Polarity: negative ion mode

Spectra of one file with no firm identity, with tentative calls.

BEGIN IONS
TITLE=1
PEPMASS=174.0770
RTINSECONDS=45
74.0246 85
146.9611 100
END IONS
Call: Likely formula C7H13NO4 ([M-H]-, ion C7H12NO4-). Much of the strong signal is not assigned to this ion.

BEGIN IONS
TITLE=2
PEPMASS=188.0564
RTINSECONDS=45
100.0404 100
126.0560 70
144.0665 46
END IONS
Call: Composition C7H10NO5-; not identified further. Confidence 1.00.
Fragment ions: m/z 100.0404 C4H6NO2- loss of C3H4O3 | m/z 126.0560 C6H8NO2- loss of CH2O3 | m/z 144.0665 C6H10NO3- loss of CO2

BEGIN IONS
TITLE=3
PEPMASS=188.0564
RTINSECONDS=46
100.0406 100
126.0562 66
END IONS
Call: Composition C7H10NO5-; not identified further. Confidence 0.99.
Fragment ions: m/z 100.0406 C4H6NO2- loss of C3H4O3 | m/z 126.0562 C6H8NO2- loss of CH2O3

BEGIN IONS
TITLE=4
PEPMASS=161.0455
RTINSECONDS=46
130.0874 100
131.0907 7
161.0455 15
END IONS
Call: Tentative composition C6H9O5-. Much of the strong signal is not assigned to this ion.

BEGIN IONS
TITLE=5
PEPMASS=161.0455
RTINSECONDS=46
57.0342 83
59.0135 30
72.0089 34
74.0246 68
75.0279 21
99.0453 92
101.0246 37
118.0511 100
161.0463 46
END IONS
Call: Composition C6H9O5-; not identified further. Confidence 1.00.
Fragment ions: m/z 57.0342 C3H5O- loss of C3H4O4 | m/z 59.0135 C2H3O2- loss of C4H6O3 | m/z 99.0453 C5H7O2- loss of CH2O3 | m/z 101.0246 C4H5O3- loss of C2H4O2 | m/z 161.0463 C6H9O5- precursor

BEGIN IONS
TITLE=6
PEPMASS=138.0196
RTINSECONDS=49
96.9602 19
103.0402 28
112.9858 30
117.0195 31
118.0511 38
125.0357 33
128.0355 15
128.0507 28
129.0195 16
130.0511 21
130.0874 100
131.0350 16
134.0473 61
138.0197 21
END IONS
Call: Unknown.

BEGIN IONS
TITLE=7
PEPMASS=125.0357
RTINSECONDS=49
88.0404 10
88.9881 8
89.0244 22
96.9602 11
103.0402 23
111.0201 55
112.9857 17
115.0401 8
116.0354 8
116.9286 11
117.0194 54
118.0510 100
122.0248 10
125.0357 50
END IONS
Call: By mass alone: 111.0201 C4H3N2O2-.

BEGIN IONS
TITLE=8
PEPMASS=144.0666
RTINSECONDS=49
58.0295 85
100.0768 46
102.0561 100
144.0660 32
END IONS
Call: [M-H]- of C6H11NO3, probably 4-acetamidobutanoate, CC(=O)NCCCC(=O)O. Likely class: Carboxylic acids and derivatives. Confidence 0.88.
Chance of each structure for C6H11NO3 [M-H]-: 4-acetamidobutanoate, CC(=O)NCCCC(=O)O: 0.88 | other: 0.12
Fragment ions: m/z 58.0295 C2H4NO- loss of C4H6O2 | m/z 100.0768 C5H10NO- loss of CO2 | m/z 102.0561 C4H8NO2- loss of C2H2O | m/z 144.0660 C6H10NO3- precursor
